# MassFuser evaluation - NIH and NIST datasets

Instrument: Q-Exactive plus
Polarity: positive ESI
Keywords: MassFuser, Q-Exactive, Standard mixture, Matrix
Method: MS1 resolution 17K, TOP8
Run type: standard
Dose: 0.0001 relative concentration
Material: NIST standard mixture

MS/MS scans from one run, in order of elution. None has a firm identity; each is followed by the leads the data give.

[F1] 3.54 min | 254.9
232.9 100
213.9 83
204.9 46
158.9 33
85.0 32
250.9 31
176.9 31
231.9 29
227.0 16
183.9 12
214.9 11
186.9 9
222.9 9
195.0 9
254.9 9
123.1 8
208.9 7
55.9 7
Likely inorganic or metal-containing ion.

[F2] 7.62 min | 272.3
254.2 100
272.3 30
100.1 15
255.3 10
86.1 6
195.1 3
Ion C16H34NO2+, likely [M+H]+ of C16H33NO2; structure open.
Structure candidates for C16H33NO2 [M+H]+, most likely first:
  CCCCCCCCCCCCN1CCOC(O)C1 (in silico), p=11%
  something else, p=89%

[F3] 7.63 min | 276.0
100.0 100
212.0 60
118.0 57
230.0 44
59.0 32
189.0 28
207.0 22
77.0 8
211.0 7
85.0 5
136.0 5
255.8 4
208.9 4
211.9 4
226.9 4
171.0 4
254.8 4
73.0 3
Likely inorganic or metal-containing ion.

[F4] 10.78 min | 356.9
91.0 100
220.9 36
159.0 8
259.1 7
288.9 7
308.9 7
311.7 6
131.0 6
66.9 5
Likely inorganic or metal-containing ion.

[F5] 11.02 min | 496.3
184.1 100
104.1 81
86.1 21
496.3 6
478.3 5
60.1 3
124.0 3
Ion formula C24H51NO7P+; adduct and structure open. Class: Glycerophospholipids. A better scan would help confirm this.

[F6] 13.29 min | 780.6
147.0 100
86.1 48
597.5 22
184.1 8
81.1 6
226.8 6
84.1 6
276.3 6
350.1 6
Ion C42H80NNaO8P+, likely [M+Na]+ of C42H80NO8P; structure open. Class: Glycerophospholipids.

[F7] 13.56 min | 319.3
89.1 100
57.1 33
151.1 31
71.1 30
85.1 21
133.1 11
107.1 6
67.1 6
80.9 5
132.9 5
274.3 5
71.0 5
Likely Triethylene Glycol Monododecyl Ether, CCCCCCCCCCCCOCCOCCOCCO or a close isomer (C18H38O4, [M+H]+). Class: Organooxygen compounds.
Structure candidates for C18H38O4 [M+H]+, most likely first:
  Triethylene Glycol Monododecyl Ether, CCCCCCCCCCCCOCCOCCOCCO, p=77%
  something else, p=23%

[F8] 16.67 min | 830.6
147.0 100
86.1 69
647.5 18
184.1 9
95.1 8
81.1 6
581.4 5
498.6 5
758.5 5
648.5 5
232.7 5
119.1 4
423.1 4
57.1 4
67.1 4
Ion C46H82NNaO8P+, likely [M+Na]+ of C46H82NO8P; structure open. Class: Glycerophospholipids.

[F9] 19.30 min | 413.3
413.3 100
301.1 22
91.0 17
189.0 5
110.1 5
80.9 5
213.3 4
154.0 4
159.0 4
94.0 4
[M+Na]+ of C24H38O4; a weak lead is Dioctyl Phthalate, CCCCCCCCOC(=O)c1ccccc1C(=O)OCCCCCCCC or something close to it.

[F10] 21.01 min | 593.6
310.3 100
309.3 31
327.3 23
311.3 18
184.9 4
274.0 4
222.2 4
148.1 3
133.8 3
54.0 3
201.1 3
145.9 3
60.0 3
Likely CCCCCCCCCCCCCCCCCC(=O)NCCNC(=O)CCCCCCCCCCCCCCCCC or a close isomer (C38H76N2O2, [M+H]+). Class: Fatty Acyls.
Structure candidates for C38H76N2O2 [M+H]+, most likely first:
  CCCCCCCCCCCCCCCCCC(=O)NCCNC(=O)CCCCCCCCCCCCCCCCC, p=75%
  something else, p=25%

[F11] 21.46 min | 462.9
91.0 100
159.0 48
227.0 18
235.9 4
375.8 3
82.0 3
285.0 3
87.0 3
Reads as salt cluster ion (C4H8O10Cl2Na6K+). A better scan would help confirm this.
